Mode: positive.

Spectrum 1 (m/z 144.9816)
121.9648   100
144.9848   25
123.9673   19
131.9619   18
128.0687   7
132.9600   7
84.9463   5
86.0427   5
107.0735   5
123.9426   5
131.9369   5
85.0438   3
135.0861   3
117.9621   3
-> Likely inorganic or metal-containing ion. Confidence 0.80. RT 9.0 min.

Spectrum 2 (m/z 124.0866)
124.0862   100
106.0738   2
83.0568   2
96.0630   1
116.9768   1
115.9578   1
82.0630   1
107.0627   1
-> Composition C6H10N3+; not identified further. RT 7.8 min.

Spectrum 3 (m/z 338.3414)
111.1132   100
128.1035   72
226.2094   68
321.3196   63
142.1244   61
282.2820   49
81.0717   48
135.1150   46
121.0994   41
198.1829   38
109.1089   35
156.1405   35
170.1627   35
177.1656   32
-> No formula scored well. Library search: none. RT 7.8 min.

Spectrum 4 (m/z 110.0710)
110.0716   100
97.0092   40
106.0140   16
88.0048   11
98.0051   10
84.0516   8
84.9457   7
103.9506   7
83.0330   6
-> Likely formula C5H7N3 ([M+H]+, ion C5H8N3+). RT 8.7 min.

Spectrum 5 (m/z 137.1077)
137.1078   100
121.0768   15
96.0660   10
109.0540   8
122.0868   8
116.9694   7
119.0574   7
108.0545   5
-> Tentatively 2,3-Diethylpyrazine, CCc1nccnc1CC (C8H12N2, [M+H]+). RT 9.1 min.

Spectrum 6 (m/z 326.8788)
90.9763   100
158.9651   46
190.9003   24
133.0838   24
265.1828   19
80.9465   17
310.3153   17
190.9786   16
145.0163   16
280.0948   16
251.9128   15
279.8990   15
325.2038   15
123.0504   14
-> Likely salt cluster ion: C2H6O6Cl2Na4K+. This scan alone may not settle the call. Confidence 0.90. RT 9.5 min.

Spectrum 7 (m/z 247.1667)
124.0867   100 <C6H10N3+>
206.1428   13
107.9664   8
125.0925   7
204.1189   7
205.0103   7
109.0664   6
181.9901   6
124.0422   6
203.1122   6
83.0586   5 <C4H7N2+>
134.9661   5
148.0843   5
118.0607   4
-> Tentative composition C12H19N6+. This scan alone may not settle the call. Confidence 0.90. RT 9.0 min.

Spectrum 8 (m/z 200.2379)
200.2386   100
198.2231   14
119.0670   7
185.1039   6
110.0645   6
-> Tentative composition C13H30N+. RT 9.4 min.

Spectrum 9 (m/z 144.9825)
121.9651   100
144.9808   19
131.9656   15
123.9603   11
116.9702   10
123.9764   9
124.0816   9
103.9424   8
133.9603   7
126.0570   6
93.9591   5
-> Likely inorganic or metal-containing ion. Confidence 0.80. RT 7.9 min.

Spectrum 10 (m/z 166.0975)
166.0980   100 <C8H12N3O+ precursor>
124.0855   76 <C6H10N3+ (C2H2O lost)>
125.0899   12
83.0611   11 <C4H7N2+ (C4H5NO lost)>
110.0605   6 <C6H8NO+ (C2H4N2 lost)>
149.0891   6
150.0898   6
107.0631   5
126.0682   5
148.0667   4
148.0854   4 <C8H10N3+ (H2O lost)>
125.0695   4 <C6H9N2O+ (C2H3N lost)>
155.9789   4
80.9486   3
-> Likely formula C8H11N3O ([M+H]+, ion C8H12N3O+). This scan alone may not settle the call. Confidence 0.90. RT 8.0 min.

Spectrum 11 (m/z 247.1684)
124.0880   100 <C6H10N3+>
165.1157   34
124.0629   16
148.0935   16
161.0638   14
188.1227   14
147.0505   12
189.1130   11 <C10H13N4+ (C2H6N2 lost)>
139.0853   10
151.0974   10 <C7H11N4+ (C5H8N2 lost)>
201.1179   9
83.0626   9
199.9880   9
204.9812   9
-> Composition C12H19N6+; not identified further. This scan alone may not settle the call. Confidence 0.97. RT 9.5 min.

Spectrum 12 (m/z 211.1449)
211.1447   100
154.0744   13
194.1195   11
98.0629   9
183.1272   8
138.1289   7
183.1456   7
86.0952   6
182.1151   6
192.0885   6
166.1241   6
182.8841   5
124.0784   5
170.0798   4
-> Tentatively Cyclo(proline-leucine), CC(C)CC1NC(=O)C2CCCN2C1=O or a related isomer (C11H18N2O2, [M+H]+). RT 7.6 min.

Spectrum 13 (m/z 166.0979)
166.0984   100 <C8H12N3O+ precursor>
124.0852   78 <C6H10N3+ (C2H2O lost)>
125.0893   11
125.0660   9
107.0605   8 <C6H7N2+ (C2H5NO lost)>
84.0435   8 <C4H6NO+ (C4H6N2 lost)>
149.0863   6
109.0784   4
80.9487   4
139.0505   4
138.1012   4 <C7H12N3+ (CO lost)>
123.0940   3
137.1090   3
83.0597   3
-> Likely formula C8H11N3O ([M+H]+, ion C8H12N3O+). This scan alone may not settle the call. Confidence 0.84. RT 9.6 min.
Chance of each structure for C8H11N3O [M+H]+: N-(2,5-dimethylpyrimidin-4-yl)acetamide, CC(=O)Nc1nc(C)ncc1C (in silico), p=8% | CC(=O)Nc1cnc(C)nc1C (in silico), p=4% | CC(=O)Nc1nc(C)cnc1C (in silico), p=3% | other, p=85%

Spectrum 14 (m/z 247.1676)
124.0864   100 <C6H10N3+>
148.0882   13 <C8H10N3+ (C4H9N3 lost)>
125.0847   11
247.1637   9 <C12H19N6+ precursor>
107.9690   8
176.1103   6
189.1143   6 <C10H13N4+ (C2H6N2 lost)>
219.1365   5 <C10H15N6+ (C2H4 lost)>
127.9637   5
181.9759   5
149.0926   5
125.0543   4
164.1452   4
217.8887   4
-> Tentative composition C12H19N6+. This scan alone may not settle the call. Confidence 0.86. RT 8.4 min.

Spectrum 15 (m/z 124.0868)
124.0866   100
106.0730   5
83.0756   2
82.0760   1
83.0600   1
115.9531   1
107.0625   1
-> Likely formula C6H9N3 ([M+H]+, ion C6H10N3+). RT 7.0 min.

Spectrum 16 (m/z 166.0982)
124.0867   100 <C6H10N3+ (C2H2O lost)>
166.0981   63 <C8H12N3O+ precursor>
107.0618   12 <C6H7N2+ (C2H5NO lost)>
84.0457   9 <C4H6NO+ (C4H6N2 lost)>
125.0710   8 <C6H9N2O+ (C2H3N lost)>
125.0854   8
126.0545   4
149.0725   3
126.0944   3
162.9612   3
81.0480   3
107.9977   3
150.0513   3
97.0643   3
-> Likely formula C8H11N3O ([M+H]+, ion C8H12N3O+). Confidence 0.80. RT 9.0 min.
Chance of each structure for C8H11N3O [M+H]+: N-(2,4-diaminophenyl)acetamide, CC(=O)Nc1ccc(N)cc1N, p=6% | CC(=O)Nc1ccc(C)c(N)n1 (in silico), p=5% | CC(=O)Nc1nc(N)ccc1C (in silico), p=4% | CC(=O)Nc1cc(C)cc(N)n1 (in silico), p=4% | other, p=81%

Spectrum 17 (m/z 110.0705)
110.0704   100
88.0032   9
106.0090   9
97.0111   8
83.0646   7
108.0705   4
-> Tentative composition C5H8N3+. This scan alone may not settle the call. RT 9.1 min.

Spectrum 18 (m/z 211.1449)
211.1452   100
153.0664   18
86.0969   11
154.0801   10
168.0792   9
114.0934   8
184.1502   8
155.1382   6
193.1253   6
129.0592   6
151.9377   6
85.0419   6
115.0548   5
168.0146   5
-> Composition C11H19N2O2+; not identified further. This scan alone may not settle the call. RT 7.1 min.

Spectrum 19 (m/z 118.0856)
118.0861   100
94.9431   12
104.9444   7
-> Tentative composition C5H12NO2+. This scan alone may not settle the call. RT 8.0 min.

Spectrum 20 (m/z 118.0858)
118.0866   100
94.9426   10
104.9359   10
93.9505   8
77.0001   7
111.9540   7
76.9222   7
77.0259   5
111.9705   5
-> Tentative composition C5H12NO2+. RT 7.9 min.

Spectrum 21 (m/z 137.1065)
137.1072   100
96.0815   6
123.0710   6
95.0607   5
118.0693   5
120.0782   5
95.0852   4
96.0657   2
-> Tentative composition C8H13N2+. RT 9.6 min.

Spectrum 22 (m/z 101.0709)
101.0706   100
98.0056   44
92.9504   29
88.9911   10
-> Tentative composition C4H9N2O+. RT 8.1 min.

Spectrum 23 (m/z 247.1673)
124.0878   100 <C6H10N3+>
160.0952   10
189.1149   10 <C10H13N4+ (C2H6N2 lost)>
229.1384   10
210.1009   10
125.0901   10
103.9574   9
109.9722   9
121.0840   9
137.9859   9
175.9716   9
189.1345   9
247.1706   8
222.8286   8
-> Tentative composition C12H19N6+. This scan alone may not settle the call. Confidence 0.75. RT 7.9 min.

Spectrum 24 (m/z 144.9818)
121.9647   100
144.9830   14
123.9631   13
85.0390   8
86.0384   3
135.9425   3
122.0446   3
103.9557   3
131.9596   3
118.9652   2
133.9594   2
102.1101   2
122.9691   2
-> Likely inorganic or metal-containing ion. Confidence 0.80. RT 8.5 min.

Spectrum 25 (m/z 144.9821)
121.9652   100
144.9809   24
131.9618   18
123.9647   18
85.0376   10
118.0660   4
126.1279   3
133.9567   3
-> Likely inorganic or metal-containing ion. Confidence 0.80. RT 9.5 min.

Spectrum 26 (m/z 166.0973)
124.0878   100 <C6H10N3+ (C2H2O lost)>
166.0983   61 <C8H12N3O+ precursor>
125.0892   16
125.0702   15 <C6H9N2O+ (C2H3N lost)>
148.0897   11
139.1075   8
149.1050   5
103.0518   5
120.0793   5
84.0450   4 <C4H6NO+ (C4H6N2 lost)>
137.1065   4
121.0813   4
148.0673   4
123.0864   4
-> Likely formula C8H11N3O ([M+H]+, ion C8H12N3O+). This scan alone may not settle the call. Confidence 0.92. RT 7.4 min.
Chance of each structure for C8H11N3O [M+H]+: CC(=O)Nc1cnc(C)nc1C (in silico), p=7% | N-(2,5-dimethylpyrimidin-4-yl)acetamide, CC(=O)Nc1nc(C)ncc1C (in silico), p=6% | N-(4,6-dimethylpyrimidin-2-yl)acetamide, CC(=O)Nc1nc(C)cc(C)n1, p=5% | 1-(4,6-dimethyl-1,3,5-triazin-2-yl)propan-2-one, CC(=O)Cc1nc(C)nc(C)n1, p=5% | other, p=77%

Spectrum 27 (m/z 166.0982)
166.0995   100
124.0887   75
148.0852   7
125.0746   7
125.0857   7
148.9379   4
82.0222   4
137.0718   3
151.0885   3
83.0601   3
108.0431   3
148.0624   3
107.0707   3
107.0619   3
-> Tentative formulas, best first: C8H12N3O+ (score 0.74, explains 46%). The first would be C8H11N3O as [M+H]+. Assuming C8H12N3O+: fragment formulas: 148.0852 C8H10N3+, 137.0718 C7H9N2O+, 83.0601 C4H7N2+. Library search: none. RT 8.5 min.

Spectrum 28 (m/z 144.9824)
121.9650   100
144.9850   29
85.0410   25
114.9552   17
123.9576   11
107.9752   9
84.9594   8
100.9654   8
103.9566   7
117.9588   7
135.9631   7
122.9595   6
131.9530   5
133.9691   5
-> Tentative composition C5H2N2NaS+. This scan alone may not settle the call. Much of the strong signal is not assigned to this ion. RT 7.3 min.

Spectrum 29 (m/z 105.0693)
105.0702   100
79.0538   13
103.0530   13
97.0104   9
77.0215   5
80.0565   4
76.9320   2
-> Composition C8H9+; not identified further. This scan alone may not settle the call. RT 6.9 min.

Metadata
Source: Klebsiella pneumoniae
MS platform: maXis 4G
Extract: solid-phase extraction, methanol eluate
Medium: tryptic soy broth
Material: culture supernatant
Dataset: AMG Bloom Attack
Accession: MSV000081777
